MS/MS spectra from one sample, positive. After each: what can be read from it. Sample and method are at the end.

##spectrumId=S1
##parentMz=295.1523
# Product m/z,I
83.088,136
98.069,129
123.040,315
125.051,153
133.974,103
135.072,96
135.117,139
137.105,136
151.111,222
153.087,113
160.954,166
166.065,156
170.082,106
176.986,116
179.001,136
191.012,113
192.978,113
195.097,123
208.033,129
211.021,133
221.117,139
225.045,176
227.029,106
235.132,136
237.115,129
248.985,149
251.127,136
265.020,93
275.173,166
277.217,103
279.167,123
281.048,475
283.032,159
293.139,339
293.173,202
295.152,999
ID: Best ion formula, uncertain: C14H24NaO5+. This spectrum alone may not be enough to confirm it. Much of the strong signal is not assigned to this ion. Observed at 7.6 min.

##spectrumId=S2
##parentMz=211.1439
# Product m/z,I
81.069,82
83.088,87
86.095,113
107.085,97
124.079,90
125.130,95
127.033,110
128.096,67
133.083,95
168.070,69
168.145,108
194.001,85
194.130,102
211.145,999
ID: Best ion formula, uncertain: C11H19N2O2+. A better scan would help confirm this. Observed at 7.6 min.

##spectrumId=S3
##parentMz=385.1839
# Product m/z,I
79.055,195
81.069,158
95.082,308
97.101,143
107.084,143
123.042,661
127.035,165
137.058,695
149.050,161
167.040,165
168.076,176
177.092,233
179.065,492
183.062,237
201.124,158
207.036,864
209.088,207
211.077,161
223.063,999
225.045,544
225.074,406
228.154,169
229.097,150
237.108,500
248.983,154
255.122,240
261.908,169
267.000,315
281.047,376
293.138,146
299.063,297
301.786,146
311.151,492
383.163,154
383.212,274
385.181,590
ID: Small ions: 97.101 C7H13+, 79.055 C6H7+. Observed at 7.6 min.

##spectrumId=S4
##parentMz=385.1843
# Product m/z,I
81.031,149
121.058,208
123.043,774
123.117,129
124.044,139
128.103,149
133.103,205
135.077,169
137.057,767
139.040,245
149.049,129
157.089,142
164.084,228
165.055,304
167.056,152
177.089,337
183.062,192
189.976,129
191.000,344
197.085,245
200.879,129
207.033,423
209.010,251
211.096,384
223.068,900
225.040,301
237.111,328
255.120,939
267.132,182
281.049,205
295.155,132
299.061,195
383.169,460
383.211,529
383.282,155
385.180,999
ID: Small ions: 139.040 C7H7O3+, 123.117 C9H15+. Observed at 7.6 min.

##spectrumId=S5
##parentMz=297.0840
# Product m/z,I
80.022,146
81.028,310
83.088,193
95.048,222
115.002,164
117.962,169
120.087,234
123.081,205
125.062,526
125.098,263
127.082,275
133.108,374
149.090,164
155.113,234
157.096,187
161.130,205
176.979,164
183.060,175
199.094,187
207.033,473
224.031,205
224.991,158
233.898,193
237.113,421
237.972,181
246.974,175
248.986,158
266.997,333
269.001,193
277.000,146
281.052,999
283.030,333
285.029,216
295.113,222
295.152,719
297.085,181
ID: Small ions: 123.081 C8H11O+, 115.002 C4H3O4+. Observed at 7.6 min.

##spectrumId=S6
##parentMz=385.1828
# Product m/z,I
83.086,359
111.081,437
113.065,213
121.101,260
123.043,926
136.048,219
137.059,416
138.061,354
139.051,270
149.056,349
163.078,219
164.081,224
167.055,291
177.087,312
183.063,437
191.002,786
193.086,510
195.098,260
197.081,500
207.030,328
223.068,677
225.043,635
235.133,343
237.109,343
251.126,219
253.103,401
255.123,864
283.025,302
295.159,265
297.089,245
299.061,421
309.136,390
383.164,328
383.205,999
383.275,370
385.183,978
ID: Small ions: 111.081 C7H11O+, 83.086 C6H11+. Observed at 7.7 min.

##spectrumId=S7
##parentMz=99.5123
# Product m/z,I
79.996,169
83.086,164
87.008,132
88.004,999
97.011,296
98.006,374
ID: Unknown. Observed at 7.7 min.

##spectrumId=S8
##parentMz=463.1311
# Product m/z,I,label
101.059,84,C5H9O2+
130.998,87,C2H5F2O2S+
133.014,204,C5H2F3N+•
166.079,74,
167.050,82,
174.023,78,C6H8NO3S+
177.111,93,
182.050,78,
191.004,218,
207.034,696,
207.108,80,
209.013,128,C7H6F3NOS+•
223.065,645,
224.066,187,
225.044,999,
226.040,231,
227.023,120,
235.140,128,
245.100,74,
248.989,169,
255.120,91,
265.020,134,
267.001,122,
268.003,113,
281.055,352,
282.057,155,
297.081,99,C20H10FN2+ (C3H12F2O3S lost)
299.061,468,
301.050,103,
355.065,257,C20H12F3NS+•
356.067,154,
359.206,132,
371.113,111,
461.233,286,
461.325,91,
461.361,206,
ID: Best ion formula, uncertain: C23H22F3N2O3S+. Observed at 7.7 min.

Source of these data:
Organism or sample type: Eggerthella lenta
Instrument: maXis
Preparation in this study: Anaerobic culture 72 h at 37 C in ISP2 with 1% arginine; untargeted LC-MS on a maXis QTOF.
Run details: time: 72 h; medium: ISP2 with 1% arginine; strain: 28B; method: maXis; setting: anaerobic, 37 C
Study: UCSF E lenta cultures of 30 isolates
Repository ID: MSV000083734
